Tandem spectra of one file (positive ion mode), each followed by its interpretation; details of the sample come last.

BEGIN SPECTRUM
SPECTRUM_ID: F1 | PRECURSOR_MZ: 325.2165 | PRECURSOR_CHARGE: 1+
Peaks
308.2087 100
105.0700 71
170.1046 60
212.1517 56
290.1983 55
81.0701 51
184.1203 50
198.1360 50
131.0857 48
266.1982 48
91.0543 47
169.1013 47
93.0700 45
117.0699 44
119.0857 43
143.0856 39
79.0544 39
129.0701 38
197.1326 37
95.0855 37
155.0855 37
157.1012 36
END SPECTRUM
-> Ion formula C22H29O2+; adduct and structure open. Much of the strong signal is not assigned to this ion. Retention 4.8 min.

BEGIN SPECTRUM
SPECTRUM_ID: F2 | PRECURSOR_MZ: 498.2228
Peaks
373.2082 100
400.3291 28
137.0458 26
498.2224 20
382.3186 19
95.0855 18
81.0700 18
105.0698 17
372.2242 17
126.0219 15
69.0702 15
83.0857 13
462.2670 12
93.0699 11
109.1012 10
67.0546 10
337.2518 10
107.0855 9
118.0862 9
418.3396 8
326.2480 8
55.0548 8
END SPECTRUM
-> Fragments with one fitting formula: 137.0458 C5H5N4O+, 118.0862 C5H12NO2+, 109.1012 C8H13+, 107.0855 C8H11+, 105.0698 C8H9+, 95.0855 C7H11+, 93.0699 C7H9+, 83.0857 C6H11+, 81.0700 C6H9+, 69.0702 C5H9+, 67.0546 C5H7+. Retention 4.6 min.

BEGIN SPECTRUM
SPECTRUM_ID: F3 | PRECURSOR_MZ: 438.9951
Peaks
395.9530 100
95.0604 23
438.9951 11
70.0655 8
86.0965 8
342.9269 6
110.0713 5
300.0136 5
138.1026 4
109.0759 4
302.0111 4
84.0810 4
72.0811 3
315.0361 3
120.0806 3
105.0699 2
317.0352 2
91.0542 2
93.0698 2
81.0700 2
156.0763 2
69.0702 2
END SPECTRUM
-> Fragments with one fitting formula: 110.0713 C5H8N3+, 95.0604 C5H7N2+, 86.0965 C5H12N+, 70.0655 C4H8N+. Candidate ion formulas, none certain: C20H13BrClN4O+ (score 0.45, explains 94%). Retention 4.1 min.

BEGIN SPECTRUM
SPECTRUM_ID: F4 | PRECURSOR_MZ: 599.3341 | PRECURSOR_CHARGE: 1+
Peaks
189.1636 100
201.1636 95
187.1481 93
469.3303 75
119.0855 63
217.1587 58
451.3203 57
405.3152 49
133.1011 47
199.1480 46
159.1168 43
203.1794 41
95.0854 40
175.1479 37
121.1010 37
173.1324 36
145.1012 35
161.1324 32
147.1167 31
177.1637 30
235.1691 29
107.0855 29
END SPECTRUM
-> Fragments with one fitting formula: 173.1324 C13H17+, 161.1324 C12H17+, 159.1168 C12H15+, 147.1167 C11H15+, 145.1012 C11H13+, 133.1011 C10H13+, 121.1010 C9H13+, 119.0855 C9H11+, 107.0855 C8H11+, 95.0854 C7H11+. Candidate ion formulas, none certain: C31H52O9P+ (score 0.44, explains 100%); C36H48NaO6+ (score 0.13, explains 100%). Retention 4.6 min.

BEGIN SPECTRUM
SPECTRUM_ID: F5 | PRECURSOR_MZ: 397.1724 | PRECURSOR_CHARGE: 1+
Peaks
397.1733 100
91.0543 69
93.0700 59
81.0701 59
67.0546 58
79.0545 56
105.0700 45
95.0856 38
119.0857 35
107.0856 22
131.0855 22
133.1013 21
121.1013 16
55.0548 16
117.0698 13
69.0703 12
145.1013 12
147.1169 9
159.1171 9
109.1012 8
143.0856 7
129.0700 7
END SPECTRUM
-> Fragments with one fitting formula: 159.1171 C12H15+, 147.1169 C11H15+, 145.1013 C11H13+, 143.0856 C11H11+, 133.1013 C10H13+, 131.0855 C10H11+, 129.0700 C10H9+, 121.1013 C9H13+, 119.0857 C9H11+, 117.0698 C9H9+, 109.1012 C8H13+, 107.0856 C8H11+, 105.0700 C8H9+, 95.0856 C7H11+, 93.0700 C7H9+, 91.0543 C7H7+, 81.0701 C6H9+, 79.0545 C6H7+, 69.0703 C5H9+, 67.0546 C5H7+. Retention 4.8 min.

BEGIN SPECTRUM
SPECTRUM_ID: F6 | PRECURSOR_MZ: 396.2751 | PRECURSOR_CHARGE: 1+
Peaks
105.0700 100 "C8H9+"
161.1324 66 "C12H17+"
159.1170 60 "C12H15+"
162.1359 51
119.0856 50 "C9H11+"
81.0701 47 "C6H9+"
62.0605 45 "C2H8NO+"
131.0855 42 "C10H11+"
91.0543 40 "C7H7+"
137.0595 37 "C8H9O2+"
126.0219 37
133.1010 37 "C10H13+"
93.0699 37 "C7H9+"
67.0546 34 "C5H7+"
95.0854 34 "C7H11+"
145.1012 34 "C11H13+"
79.0544 30 "C6H7+"
84.0809 29 "C5H10N+"
117.0699 27 "C9H9+"
107.0856 26 "C8H11+"
271.2047 23 "C19H27O+ (loss of C3H11NO4)"
173.1323 23 "C13H17+"
END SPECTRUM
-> [M+H]+ of C22H37NO5; a weak lead is Prostaglandin D2 ethanolamide, CCCCCC(O)C=CC1C(=O)CC(O)C1CC=CCCCC(=O)NCCO or something close to it. Confidence 0.51. Retention 4.9 min.
Ranked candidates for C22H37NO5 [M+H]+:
  0.19 Prostaglandin D2 ethanolamide, CCCCCC(O)C=CC1C(=O)CC(O)C1CC=CCCCC(=O)NCCO
  0.10 Prostaglandin H2-ethanolamine, CCCCCC(O)C=CC1C2CC(OO2)C1CC=CCCCC(=O)NCCO
  0.04 PGI2-EA, CCCCCC(O)C=CC1C(O)CC2OC(=CCCCC(=O)NCCO)CC21
  0.67 something else

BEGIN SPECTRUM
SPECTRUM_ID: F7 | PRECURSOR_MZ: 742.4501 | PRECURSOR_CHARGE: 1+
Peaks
155.0815 100 "C7H11N2O2+"
268.1656 52 "C13H22N3O3+"
86.0965 44 "C5H12N+"
120.0808 30 "C8H10N+"
70.0654 30 "C4H8N+"
383.2291 28 "C18H31N4O5+"
185.1649 26 "C10H21N2O+"
213.1591 20 "C11H21N2O2+"
116.0707 16 "C5H10NO2+"
240.1711 12 "C12H22N3O2+"
302.1503 10 "C16H20N3O3+"
72.0812 9 "C4H10N+"
367.2341 7 "C18H31N4O4+"
229.1546 7 "C11H21N2O3+"
217.1343 6 "C13H17N2O+"
245.1290 5 "C14H17N2O2+"
127.0867 5 "C6H11N2O+"
339.2381 5
415.2317 4 "C21H35O8+"
84.0809 4 "C5H10N+"
387.2350 4 "C16H31N6O5+"
480.3182 4
END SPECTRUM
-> Ion formula probably C38H60N7O8+. Confidence 0.54. Retention 4.2 min.
Ranked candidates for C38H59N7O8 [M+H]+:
  0.20 CCC(C)C(NC(=O)C(NC(=O)C1CCCN1C(=O)C(Cc1ccccc1)NC(=O)C1CCCN1C(=O)CN)C(C)CC)C(=O)NC(C(=O)O)C(C)C
  0.03 CCC(C)C(NC(=O)C1CCCN1C(=O)C(Cc1ccccc1)NC(=O)C1CCCN1C(=O)CN)C(=O)NC(CC(C)C)C(=O)NC(C(=O)O)C(C)C
  0.77 something else

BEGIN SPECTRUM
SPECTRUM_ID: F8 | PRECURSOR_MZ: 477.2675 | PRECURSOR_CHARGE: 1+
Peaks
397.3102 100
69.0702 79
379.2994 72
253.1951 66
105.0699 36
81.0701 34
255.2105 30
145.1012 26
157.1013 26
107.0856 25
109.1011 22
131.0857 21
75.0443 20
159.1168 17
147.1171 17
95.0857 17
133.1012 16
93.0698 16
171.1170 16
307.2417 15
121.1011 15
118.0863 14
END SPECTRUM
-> Neutral losses: SO3 to 397.3102. Fragments with one fitting formula: 171.1170 C13H15+, 159.1168 C12H15+, 157.1013 C12H13+, 147.1171 C11H15+, 145.1012 C11H13+, 133.1012 C10H13+, 131.0857 C10H11+, 121.1011 C9H13+, 118.0863 C5H12NO2+, 109.1011 C8H13+, 107.0856 C8H11+, 105.0699 C8H9+, 95.0857 C7H11+, 93.0698 C7H9+, 81.0701 C6H9+, 75.0443 C3H7O2+, 69.0702 C5H9+. Retention 4.5 min.

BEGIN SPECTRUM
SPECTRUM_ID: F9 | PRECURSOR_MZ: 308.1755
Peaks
144.0808 100 "C10H10N+ (loss of C9H12N2O)"
159.0917 62 "C10H11N2+ tryptophan immonium"
291.1492 60 "C19H19N2O+ (loss of NH3)"
132.0808 38 "C9H10N+ (piece *Cc1c[nH]c2ccccc12)"
130.0652 33 "C9H8N+ indolylmethyl (quinolinium)"
170.0600 31 "C11H8NO+ (loss of C8H14N2)"
105.0699 26 "C8H9+ (piece *CCc1ccccc1)"
122.0964 5 "C8H12N+ (loss of C11H10N2O)"
148.0755 5 "C9H10NO+ (piece *C(=O)NCCc1ccccc1)"
308.1756 4 "precursor"
86.0966 4
84.0810 3
120.0808 3
263.1544 3
162.0913 3
177.1020 3
110.0715 2
70.0655 2
142.0654 2
220.1333 2
79.0545 1
81.0701 1
END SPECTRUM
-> Likely 2-amino-3-(1H-indol-3-yl)-N-(2-phenylethyl)propanamide, NC(Cc1c[nH]c2ccccc12)C(=O)NCCc1ccccc1 (C19H21N3O, [M+H]+). Class: Carboxylic acids and derivatives. Confidence 0.81. Retention 4.2 min.
Ranked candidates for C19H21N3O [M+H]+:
  0.81 2-amino-3-(1H-indol-3-yl)-N-(2-phenylethyl)propanamide, NC(Cc1c[nH]c2ccccc12)C(=O)NCCc1ccccc1
  0.19 something else

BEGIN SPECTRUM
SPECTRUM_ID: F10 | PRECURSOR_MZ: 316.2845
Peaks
316.2847 100 "precursor"
116.0706 25 "C5H10NO2+"
301.2610 11
105.0699 11 "C8H9+"
191.1430 7
299.2002 5
93.0698 4 "C7H9+"
151.1119 4 "C10H15O+ (loss of C8H23NO2)"
81.0700 4 "C6H9+"
95.0856 4 "C7H11+"
107.0855 4 "C8H11+"
99.0678 4
298.1878 3
149.1325 3 "C11H17+ (loss of C7H21NO3)"
131.0856 3 "C10H11+ (loss of C8H27NO3)"
117.0699 3 "C9H9+ (loss of C9H29NO3)"
270.2431 3 "C16H32NO2+ (loss of C2H6O)"
91.0543 3 "C7H7+"
147.1167 3 "C11H15+ (loss of C7H23NO3)"
119.0855 3 "C9H11+ (loss of C9H27NO3)"
126.0221 3
129.0699 3
END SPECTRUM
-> Ion formula probably C18H38NO3+. Confidence 0.84. Retention 4.4 min.

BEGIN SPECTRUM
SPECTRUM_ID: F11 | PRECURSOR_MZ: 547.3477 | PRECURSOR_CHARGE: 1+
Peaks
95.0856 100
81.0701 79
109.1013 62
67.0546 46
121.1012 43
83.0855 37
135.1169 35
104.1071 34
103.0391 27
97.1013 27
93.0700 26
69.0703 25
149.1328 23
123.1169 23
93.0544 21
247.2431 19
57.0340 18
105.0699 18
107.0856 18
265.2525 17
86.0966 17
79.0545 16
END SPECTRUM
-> Fragments with one fitting formula: 149.1328 C11H17+, 135.1169 C10H15+, 123.1169 C9H15+, 121.1012 C9H13+, 109.1013 C8H13+, 107.0856 C8H11+, 105.0699 C8H9+, 104.1071 C5H14NO+, 103.0391 C4H7O3+, 97.1013 C7H13+, 95.0856 C7H11+, 93.0700 C7H9+, 93.0544 C3H9O3+, 86.0966 C5H12N+, 83.0855 C6H11+, 81.0701 C6H9+, 79.0545 C6H7+, 69.0703 C5H9+, 67.0546 C5H7+, 57.0340 C3H5O+. Retention 5.2 min.

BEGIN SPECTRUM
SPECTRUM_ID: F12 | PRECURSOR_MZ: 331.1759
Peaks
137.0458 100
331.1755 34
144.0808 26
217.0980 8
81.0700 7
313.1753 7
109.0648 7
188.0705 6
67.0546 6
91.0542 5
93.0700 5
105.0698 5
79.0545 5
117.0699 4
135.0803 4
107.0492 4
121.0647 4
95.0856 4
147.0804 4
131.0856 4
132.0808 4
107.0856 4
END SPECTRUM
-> Fragments with one fitting formula: 144.0808 C10H10N+, 137.0458 C5H5N4O+, 109.0648 C7H9O+, 105.0698 C8H9+, 93.0700 C7H9+, 91.0542 C7H7+, 81.0700 C6H9+, 67.0546 C5H7+. Retention 4.1 min.

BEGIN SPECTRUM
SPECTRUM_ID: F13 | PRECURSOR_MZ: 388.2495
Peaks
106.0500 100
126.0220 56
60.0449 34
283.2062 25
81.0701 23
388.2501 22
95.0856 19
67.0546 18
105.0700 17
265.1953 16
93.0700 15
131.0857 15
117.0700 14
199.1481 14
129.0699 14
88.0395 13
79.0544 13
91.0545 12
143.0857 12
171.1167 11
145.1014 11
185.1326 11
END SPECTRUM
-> Fragments with one fitting formula: 171.1167 C13H15+, 145.1014 C11H13+, 143.0857 C11H11+, 131.0857 C10H11+, 129.0699 C10H9+, 117.0700 C9H9+, 106.0500 C3H8NO3+, 105.0700 C8H9+, 95.0856 C7H11+, 93.0700 C7H9+, 91.0545 C7H7+, 88.0395 C3H6NO2+, 81.0701 C6H9+, 79.0544 C6H7+, 67.0546 C5H7+, 60.0449 C2H6NO+. Retention 5.2 min.

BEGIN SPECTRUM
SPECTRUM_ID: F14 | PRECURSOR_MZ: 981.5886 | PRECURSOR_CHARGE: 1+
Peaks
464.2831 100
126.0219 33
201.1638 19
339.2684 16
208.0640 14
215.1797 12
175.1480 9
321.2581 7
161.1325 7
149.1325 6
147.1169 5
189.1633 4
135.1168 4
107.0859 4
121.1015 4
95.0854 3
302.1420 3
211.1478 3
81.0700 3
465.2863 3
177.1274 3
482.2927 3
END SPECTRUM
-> Fragments with one fitting formula: 161.1325 C12H17+, 149.1325 C11H17+. Retention 4.3 min.

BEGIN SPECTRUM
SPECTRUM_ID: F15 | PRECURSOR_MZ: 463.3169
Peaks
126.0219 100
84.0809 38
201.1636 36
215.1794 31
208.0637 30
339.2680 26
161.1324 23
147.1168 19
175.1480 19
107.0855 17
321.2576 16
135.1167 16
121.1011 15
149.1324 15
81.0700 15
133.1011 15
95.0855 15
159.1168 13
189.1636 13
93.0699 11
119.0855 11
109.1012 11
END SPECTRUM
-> Fragments with one fitting formula: 161.1324 C12H17+, 159.1168 C12H15+, 149.1324 C11H17+, 147.1168 C11H15+, 135.1167 C10H15+, 133.1011 C10H13+, 121.1011 C9H13+, 119.0855 C9H11+, 109.1012 C8H13+, 107.0855 C8H11+, 95.0855 C7H11+, 93.0699 C7H9+, 84.0809 C5H10N+, 81.0700 C6H9+. Retention 4.4 min.

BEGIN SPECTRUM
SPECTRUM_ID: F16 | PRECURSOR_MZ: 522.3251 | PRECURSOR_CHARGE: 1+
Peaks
148.0039 100
126.0219 62 "C2H8NO3S+"
504.3169 51
145.1012 43 "C11H13+"
379.2998 39 "C27H39O+ (loss of C2H9NO4S)"
486.2644 32
159.1169 31 "C12H15+"
253.1950 28 "C19H25+"
97.1012 17 "C7H13+"
107.0856 17 "C8H11+"
227.1793 17 "C17H23+"
95.0855 17 "C7H11+"
171.1168 16 "C13H15+"
241.1951 16 "C18H25+"
199.1481 15 "C15H19+"
81.0700 15 "C6H9+"
213.1638 14 "C16H21+"
250.1109 14 "C10H20NO4S+"
109.1012 13 "C8H13+"
147.1168 13 "C11H15+"
105.0699 13 "C8H9+"
157.1013 12 "C12H13+"
END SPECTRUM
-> C29H48NO5S+; most likely C29H51NO7S as [M+H-2H2O]+. No structure assigned. Class: Steroids and steroid derivatives. A better scan would help confirm this. Confidence 0.70. Retention 4.7 min.

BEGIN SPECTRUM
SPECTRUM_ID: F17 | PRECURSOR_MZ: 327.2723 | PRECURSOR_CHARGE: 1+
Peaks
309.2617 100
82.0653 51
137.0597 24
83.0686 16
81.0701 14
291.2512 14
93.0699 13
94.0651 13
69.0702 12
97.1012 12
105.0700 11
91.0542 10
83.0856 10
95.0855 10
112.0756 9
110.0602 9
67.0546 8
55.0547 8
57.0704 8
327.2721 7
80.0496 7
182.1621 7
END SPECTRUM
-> Ion formula probably C19H36NO3+. What was isolated is the M+1 isotope of that ion. Confidence 0.61. Retention 4.3 min.

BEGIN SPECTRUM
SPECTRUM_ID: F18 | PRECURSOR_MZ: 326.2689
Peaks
308.2585 100 "C19H34NO2+ (loss of H2O)"
82.0653 69 "C5H8N+"
93.0700 28 "C7H9+"
81.0701 24 "C6H9+"
91.0543 23 "C7H7+"
97.1012 22 "C7H13+"
69.0703 21 "C5H9+"
105.0699 21 "C8H9+"
95.0855 20 "C7H11+"
67.0546 19 "C5H7+"
94.0649 19 "C6H8N+"
83.0856 18 "C6H11+"
107.0855 17 "C8H11+"
308.2095 16
131.0856 16 "C10H11+ (loss of C9H25NO3)"
112.0758 16 "C6H10NO+"
181.1588 15 "C12H21O+ (loss of C7H15NO2)"
79.0544 15 "C6H7+"
110.0601 15 "C6H8NO+"
119.0856 15 "C9H11+"
290.2477 14 "C19H32NO+ (loss of 2 H2O)"
117.0700 14 "C9H9+"
END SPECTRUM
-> A weak lead: SPB 19:3;O3, C19H35NO3, [M+H]+. Confidence 0.72. Retention 4.9 min.

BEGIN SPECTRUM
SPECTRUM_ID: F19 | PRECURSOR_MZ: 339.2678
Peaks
339.2681 100 "precursor"
321.2595 45
105.0699 24 "C8H9+"
131.0855 19 "C10H11+"
107.0855 19 "C8H11+"
81.0700 18 "C6H9+"
93.0699 16 "C7H9+"
91.0542 16 "C7H7+"
145.1012 15 "C11H13+ (loss of C13H22O)"
119.0856 15 "C9H11+"
211.1478 15 "C16H19+ (loss of C8H16O)"
321.1865 15
95.0855 14 "C7H11+"
129.0698 14 "C10H9+"
117.0698 13 "C9H9+"
159.1168 13 "C12H15+ (loss of C12H20O)"
79.0544 13 "C6H7+"
185.1324 13 "C14H17+ (loss of C10H18O)"
143.0855 13 "C11H11+ (loss of C13H24O)"
133.1010 11 "C10H13+"
147.1168 11 "C11H15+ (loss of C13H20O)"
155.0855 11 "C12H11+ (loss of C12H24O)"
END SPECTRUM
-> Ion formula probably C24H35O+. A better scan would help confirm this. Confidence 0.77. Retention 4.3 min.

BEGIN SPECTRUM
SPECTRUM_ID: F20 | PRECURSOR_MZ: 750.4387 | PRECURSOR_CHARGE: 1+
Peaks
86.0966 100 "C5H12N+"
173.1284 31 "C8H17N2O2+"
201.1240 16 "C9H17N2O3+"
70.0654 11 "C4H8N+"
254.1506 9 "C12H20N3O3+"
454.2675 8
215.1392 8 "C10H19N2O3+"
120.0811 7 "C8H10N+"
143.1181 7 "C7H15N2O+"
197.1286 7 "C10H17N2O2+"
110.0710 6 "C5H8N3+"
341.1837 6
84.0807 5 "C5H10N+"
472.2732 5 "C16H38N7O9+"
272.1591 5
69.0703 4 "C5H9+"
436.2546 4
87.0553 4
74.0601 4
84.0445 3
320.0560 3
159.0921 3
END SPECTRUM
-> Ion formula probably C36H60N7O10+. Another ion of the same compound would help confirm this. Confidence 0.63. Retention 4.2 min.

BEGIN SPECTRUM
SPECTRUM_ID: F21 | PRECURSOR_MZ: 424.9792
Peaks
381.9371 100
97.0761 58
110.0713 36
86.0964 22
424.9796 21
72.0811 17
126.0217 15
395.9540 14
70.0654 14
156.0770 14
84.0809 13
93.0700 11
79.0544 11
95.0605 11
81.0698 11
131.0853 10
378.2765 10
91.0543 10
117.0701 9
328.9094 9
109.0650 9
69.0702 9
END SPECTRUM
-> Fragments with one fitting formula: 156.0770 C6H10N3O2+, 131.0853 C10H11+, 117.0701 C9H9+, 110.0713 C5H8N3+, 109.0650 C7H9O+, 97.0761 C5H9N2+, 95.0605 C5H7N2+, 93.0700 C7H9+, 91.0543 C7H7+, 86.0964 C5H12N+, 84.0809 C5H10N+, 81.0698 C6H9+, 79.0544 C6H7+, 72.0811 C4H10N+, 70.0654 C4H8N+, 69.0702 C5H9+. Retention 4.1 min.

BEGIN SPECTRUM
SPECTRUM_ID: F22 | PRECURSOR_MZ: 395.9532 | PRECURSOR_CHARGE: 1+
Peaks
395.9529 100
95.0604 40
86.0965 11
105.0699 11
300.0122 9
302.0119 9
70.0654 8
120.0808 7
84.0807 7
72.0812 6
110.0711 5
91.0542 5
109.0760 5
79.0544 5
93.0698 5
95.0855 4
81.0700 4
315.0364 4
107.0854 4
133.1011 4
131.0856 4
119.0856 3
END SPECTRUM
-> Fragments with one fitting formula: 133.1011 C10H13+, 131.0856 C10H11+, 120.0808 C8H10N+, 119.0856 C9H11+, 110.0711 C5H8N3+, 109.0760 C6H9N2+, 107.0854 C8H11+, 105.0699 C8H9+, 95.0855 C7H11+, 95.0604 C5H7N2+, 93.0698 C7H9+, 91.0542 C7H7+, 86.0965 C5H12N+, 84.0807 C5H10N+, 81.0700 C6H9+, 79.0544 C6H7+, 72.0812 C4H10N+, 70.0654 C4H8N+. Retention 4.1 min.

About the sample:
Source given for the study: environmental samples
Acquired on: Q Exactive
Preparation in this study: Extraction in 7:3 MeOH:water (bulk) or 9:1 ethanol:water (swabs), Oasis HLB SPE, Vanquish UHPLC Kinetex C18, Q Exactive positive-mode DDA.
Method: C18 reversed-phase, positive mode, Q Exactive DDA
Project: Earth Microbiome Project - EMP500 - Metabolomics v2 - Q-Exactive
